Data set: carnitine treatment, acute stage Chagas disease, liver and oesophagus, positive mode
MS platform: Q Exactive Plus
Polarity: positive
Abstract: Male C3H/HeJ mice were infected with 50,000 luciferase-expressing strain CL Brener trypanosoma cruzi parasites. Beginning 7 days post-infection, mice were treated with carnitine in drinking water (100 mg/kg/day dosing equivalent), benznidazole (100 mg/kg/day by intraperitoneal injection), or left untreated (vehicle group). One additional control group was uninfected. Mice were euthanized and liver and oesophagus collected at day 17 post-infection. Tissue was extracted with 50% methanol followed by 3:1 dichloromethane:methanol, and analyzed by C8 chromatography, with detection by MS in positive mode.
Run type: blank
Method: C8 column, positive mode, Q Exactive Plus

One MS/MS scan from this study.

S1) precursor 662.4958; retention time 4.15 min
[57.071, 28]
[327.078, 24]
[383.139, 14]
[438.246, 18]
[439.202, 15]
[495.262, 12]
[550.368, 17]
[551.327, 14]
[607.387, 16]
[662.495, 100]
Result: Composition C37H69NNaO7+; not identified further. This ion alone may not settle the call.
